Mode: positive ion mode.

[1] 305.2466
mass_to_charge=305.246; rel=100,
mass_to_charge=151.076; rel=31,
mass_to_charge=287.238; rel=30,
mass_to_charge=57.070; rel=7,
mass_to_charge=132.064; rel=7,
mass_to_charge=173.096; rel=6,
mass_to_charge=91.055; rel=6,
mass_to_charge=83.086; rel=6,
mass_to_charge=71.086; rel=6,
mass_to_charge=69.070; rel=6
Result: Best ion formula, uncertain: C20H33O2+. Confidence 0.70. Elutes at 7.6 min.
Annotated peaks: m/z 305.246 C20H33O2+ precursor | m/z 287.238 C20H31O+ (H2O lost) | m/z 151.076 C9H11O2+ | m/z 91.055 C7H7+ | m/z 83.086 C6H11+ | m/z 71.086 C5H11+ | m/z 69.070 C5H9+ | m/z 57.070 C4H9+

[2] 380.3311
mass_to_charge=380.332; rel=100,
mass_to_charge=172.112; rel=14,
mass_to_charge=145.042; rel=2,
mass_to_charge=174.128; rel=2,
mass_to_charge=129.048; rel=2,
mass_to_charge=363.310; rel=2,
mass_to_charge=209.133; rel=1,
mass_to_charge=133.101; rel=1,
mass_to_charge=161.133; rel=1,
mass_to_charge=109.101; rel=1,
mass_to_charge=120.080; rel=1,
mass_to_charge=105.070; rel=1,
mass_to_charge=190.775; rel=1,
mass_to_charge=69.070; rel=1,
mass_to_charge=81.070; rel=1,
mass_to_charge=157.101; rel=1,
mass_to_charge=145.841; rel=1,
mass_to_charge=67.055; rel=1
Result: Best ion formula, uncertain: C27H42N+. Confidence 0.56. Elutes at 7.7 min.
Annotated peaks: m/z 380.332 C27H42N+ precursor | m/z 209.133 C16H17+ | m/z 174.128 C12H16N+ | m/z 172.112 C12H14N+ | m/z 161.133 C12H17+ | m/z 157.101 C12H13+ | m/z 133.101 C10H13+ | m/z 120.080 C8H10N+ | m/z 109.101 C8H13+ | m/z 105.070 C8H9+ | m/z 81.070 C6H9+ | m/z 69.070 C5H9+ | m/z 67.055 C5H7+
Chance of each structure for C27H41N [M+H]+: 8% CCCCC1CCC(c2ccc(C3CCC(C#N)(CCCC)CC3)cc2)CC1 | 7% C=C1NC(CC(C)C)C(=C)C1=CC1C(C(C)=CC)C=CC2CC(C)CC(C)C21 | 6% CCCCCC1CCC(c2ccc(C3CCC(CCC)CC3)cc2)CC1C#N | 6% CCCCCC1CCC(c2ccc(C3CCC(C#N)(CCC)CC3)cc2)CC1 | 5% 4-[4-(4-heptyl-4-methylcyclohexyl)cyclohexyl]benzonitrile, CCCCCCCC1(C)CCC(C2CCC(c3ccc(C#N)cc3)CC2)CC1 | 68% none of these

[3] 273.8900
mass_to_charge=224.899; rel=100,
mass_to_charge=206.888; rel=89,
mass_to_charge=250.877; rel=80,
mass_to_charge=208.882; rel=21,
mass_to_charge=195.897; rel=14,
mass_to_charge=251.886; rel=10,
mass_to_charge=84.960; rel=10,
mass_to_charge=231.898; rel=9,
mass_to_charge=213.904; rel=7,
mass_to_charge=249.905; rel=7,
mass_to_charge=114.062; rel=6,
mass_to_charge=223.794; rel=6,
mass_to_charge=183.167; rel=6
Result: Likely inorganic or metal-containing ion. Confidence 0.80. Elutes at 12.1 min.

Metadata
Organism or sample type: Mus musculus
Mass spectrometer: Q Exactive
Preparation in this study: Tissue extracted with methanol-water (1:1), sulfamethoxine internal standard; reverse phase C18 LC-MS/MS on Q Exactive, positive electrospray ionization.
Extract: methanol-water (1:1)
Material: bladder
Sex: female
Method: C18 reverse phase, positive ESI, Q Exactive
Dataset: ABX 3D Mouse Plates 17-21
